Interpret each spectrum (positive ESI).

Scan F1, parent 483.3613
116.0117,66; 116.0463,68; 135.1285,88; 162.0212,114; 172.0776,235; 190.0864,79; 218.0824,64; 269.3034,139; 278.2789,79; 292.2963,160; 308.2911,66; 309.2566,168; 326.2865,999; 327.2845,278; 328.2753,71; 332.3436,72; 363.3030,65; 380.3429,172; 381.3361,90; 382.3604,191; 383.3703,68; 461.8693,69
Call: Candidate ion formulas, none certain: C27H51N2O3S+ (53% of fragment height). Elutes at 10.0 min.

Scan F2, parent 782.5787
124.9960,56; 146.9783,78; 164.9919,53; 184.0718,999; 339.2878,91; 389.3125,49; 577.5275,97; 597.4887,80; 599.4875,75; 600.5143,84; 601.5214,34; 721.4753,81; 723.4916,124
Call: Tentatively the lipid SM 38:6;O3 (C43H77N2O7P, [M+NH4]+). Elutes at 11.8 min.

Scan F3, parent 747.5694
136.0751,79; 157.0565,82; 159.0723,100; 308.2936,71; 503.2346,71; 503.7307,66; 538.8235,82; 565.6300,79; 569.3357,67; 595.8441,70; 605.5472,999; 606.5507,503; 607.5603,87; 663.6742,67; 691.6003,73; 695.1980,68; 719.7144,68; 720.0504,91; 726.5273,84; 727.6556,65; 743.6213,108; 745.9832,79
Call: Neutral losses: C2H8NO4P to 606.5507. Tentative composition C41H81NO8P+. The selected precursor is its M+1 isotope peak. Elutes at 13.5 min.

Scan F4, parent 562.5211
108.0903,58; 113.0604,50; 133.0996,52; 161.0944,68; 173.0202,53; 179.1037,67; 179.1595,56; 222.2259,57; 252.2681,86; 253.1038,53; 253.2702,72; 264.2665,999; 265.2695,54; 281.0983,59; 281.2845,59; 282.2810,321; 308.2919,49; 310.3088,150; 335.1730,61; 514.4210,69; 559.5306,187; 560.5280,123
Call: Tentatively the lipid Cer 36:3;O2 (C36H67NO3, [M+H]+). Elutes at 11.6 min.

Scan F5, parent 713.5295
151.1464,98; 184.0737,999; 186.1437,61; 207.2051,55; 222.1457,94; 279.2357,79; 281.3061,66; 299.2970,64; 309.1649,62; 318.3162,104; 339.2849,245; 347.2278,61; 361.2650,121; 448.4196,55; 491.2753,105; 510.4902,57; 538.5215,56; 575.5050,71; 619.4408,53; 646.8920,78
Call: Tentatively the lipid PC O-32:4 (C40H74NO7P, [M+H]+). The selected precursor is its M+1 isotope peak. Elutes at 10.6 min.

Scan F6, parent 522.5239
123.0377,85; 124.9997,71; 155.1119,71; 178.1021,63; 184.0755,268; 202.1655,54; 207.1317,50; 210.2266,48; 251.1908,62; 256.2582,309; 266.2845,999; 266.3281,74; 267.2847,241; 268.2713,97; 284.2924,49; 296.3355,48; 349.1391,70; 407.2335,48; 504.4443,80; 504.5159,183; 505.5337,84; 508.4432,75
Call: The ion is C34H68NO2+. Elutes at 12.9 min.

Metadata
Source: Homo sapiens
MS platform: maXis
Study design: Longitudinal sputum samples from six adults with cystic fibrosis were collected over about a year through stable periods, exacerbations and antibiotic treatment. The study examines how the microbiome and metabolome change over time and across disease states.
Clinical group: cystic fibrosis
Extract: ethyl acetate and methanol
Material: sputum
Method: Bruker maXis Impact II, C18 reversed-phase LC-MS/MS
Dataset: Longitudinal CF Sputum Samples
